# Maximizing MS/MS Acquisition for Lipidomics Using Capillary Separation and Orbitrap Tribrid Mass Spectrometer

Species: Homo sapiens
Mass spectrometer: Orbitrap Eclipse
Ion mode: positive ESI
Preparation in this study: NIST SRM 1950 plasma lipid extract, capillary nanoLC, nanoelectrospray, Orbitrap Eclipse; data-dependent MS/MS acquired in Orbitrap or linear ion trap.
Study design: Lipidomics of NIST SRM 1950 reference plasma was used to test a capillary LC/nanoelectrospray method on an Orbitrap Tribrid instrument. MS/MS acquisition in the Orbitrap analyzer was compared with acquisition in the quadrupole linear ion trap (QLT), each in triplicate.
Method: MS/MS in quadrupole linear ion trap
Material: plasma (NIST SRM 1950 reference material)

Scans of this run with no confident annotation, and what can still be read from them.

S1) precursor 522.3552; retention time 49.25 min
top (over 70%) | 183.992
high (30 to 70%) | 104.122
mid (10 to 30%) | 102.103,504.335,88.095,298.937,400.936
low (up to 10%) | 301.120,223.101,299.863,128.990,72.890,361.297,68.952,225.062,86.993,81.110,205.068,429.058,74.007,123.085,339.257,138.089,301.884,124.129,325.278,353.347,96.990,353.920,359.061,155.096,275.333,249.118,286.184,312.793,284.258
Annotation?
Tentative composition C26H53NO7P+.

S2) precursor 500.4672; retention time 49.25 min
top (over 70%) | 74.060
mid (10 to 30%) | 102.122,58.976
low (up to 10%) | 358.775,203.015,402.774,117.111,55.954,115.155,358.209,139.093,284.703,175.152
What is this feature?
Tentative composition C30H62NO4+.
Peak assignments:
  74.060 = C3H8NO+

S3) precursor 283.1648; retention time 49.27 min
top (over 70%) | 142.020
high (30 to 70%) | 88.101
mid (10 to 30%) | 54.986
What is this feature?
Tentative composition C14H23N2O4+. This scan alone may not settle the call. Some main peaks are unassigned, so the spectrum may be mixed.

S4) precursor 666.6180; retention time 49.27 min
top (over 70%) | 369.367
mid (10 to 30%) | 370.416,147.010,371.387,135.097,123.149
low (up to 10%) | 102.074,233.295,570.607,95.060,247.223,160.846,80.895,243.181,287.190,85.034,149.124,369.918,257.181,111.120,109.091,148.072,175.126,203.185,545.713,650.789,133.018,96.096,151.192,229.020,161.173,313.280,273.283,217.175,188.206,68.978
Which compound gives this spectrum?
Composition C45H80NO2+; not identified further. This scan alone may not settle the call. Some main peaks are unassigned, so the spectrum may be mixed.

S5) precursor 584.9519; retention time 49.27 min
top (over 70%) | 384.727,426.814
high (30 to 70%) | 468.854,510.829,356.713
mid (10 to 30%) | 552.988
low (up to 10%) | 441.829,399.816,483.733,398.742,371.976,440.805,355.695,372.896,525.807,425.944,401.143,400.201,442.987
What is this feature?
Reads as inorganic or metal-containing ion.

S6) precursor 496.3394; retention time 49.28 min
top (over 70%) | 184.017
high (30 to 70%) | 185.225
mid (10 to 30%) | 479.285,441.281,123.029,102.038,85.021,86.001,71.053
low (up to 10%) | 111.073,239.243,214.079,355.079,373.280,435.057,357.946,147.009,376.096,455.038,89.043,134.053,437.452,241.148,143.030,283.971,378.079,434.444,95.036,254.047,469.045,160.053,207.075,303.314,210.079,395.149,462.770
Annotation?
Tentative composition C24H51NO7P+. This scan alone may not settle the call.

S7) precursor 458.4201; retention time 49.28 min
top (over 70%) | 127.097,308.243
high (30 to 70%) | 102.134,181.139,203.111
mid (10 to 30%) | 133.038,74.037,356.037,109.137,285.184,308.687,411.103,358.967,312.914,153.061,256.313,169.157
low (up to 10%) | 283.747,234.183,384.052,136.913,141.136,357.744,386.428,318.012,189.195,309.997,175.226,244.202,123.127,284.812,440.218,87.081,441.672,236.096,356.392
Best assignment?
Tentative composition C27H56NO4+. This scan alone may not settle the call. Some main peaks are unassigned, so the spectrum may be mixed.

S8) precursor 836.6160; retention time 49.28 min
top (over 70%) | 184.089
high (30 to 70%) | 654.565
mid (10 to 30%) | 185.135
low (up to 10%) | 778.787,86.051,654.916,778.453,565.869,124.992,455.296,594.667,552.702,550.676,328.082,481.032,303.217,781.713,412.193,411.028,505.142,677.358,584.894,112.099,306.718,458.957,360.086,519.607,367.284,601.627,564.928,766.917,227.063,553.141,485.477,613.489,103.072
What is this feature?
Tentative composition C48H87NO8P+.

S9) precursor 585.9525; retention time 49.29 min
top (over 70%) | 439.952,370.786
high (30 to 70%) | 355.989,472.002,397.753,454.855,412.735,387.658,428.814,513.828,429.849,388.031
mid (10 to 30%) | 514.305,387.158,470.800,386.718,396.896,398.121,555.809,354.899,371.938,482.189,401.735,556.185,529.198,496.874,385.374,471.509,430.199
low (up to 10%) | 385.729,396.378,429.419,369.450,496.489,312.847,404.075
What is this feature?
Reads as inorganic or metal-containing ion.

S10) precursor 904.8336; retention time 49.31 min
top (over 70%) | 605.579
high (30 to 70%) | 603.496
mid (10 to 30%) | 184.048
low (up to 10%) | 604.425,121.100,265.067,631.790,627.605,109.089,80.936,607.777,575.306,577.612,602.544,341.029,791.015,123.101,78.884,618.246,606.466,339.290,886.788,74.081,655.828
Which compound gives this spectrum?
Tentative composition C57H110NO6+.

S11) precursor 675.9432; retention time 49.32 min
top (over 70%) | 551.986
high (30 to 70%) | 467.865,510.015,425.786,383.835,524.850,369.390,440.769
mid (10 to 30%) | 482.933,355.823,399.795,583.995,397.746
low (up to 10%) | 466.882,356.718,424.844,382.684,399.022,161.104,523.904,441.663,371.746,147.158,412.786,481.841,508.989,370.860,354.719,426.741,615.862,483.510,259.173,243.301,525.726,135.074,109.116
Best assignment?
Reads as inorganic or metal-containing ion.

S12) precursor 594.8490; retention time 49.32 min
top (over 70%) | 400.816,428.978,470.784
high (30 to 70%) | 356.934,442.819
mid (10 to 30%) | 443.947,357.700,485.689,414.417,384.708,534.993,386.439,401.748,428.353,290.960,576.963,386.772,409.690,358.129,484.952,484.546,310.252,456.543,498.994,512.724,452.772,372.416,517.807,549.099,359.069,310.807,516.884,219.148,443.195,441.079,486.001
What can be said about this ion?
Reads as inorganic or metal-containing ion.

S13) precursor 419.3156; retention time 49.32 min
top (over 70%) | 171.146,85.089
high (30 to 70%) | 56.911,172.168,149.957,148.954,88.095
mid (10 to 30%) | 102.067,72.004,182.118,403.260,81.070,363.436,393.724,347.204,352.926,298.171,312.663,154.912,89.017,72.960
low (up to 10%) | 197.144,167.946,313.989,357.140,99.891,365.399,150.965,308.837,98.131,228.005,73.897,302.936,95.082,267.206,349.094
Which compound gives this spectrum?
Tentative composition C26H43O4+. Some main peaks are unassigned, so the spectrum may be mixed.

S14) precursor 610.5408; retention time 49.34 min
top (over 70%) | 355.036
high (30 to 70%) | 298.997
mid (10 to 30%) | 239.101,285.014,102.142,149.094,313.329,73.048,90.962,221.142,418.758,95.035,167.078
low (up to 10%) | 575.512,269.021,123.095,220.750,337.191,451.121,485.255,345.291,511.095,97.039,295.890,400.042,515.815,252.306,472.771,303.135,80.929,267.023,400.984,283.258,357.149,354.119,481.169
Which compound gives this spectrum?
Unassigned.

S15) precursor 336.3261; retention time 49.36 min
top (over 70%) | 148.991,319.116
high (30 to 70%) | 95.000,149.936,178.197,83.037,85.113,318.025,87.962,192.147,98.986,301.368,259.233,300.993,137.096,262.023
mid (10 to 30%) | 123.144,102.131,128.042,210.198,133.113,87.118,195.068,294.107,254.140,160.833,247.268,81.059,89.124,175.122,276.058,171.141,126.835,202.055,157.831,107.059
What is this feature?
No confident match or formula.

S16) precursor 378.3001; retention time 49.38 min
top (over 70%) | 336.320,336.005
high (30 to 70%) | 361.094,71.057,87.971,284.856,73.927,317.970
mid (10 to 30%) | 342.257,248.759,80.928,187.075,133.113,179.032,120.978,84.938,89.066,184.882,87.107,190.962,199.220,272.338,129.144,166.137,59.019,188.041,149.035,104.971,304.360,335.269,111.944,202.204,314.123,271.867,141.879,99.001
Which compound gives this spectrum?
Tentative composition C23H40NO3+.
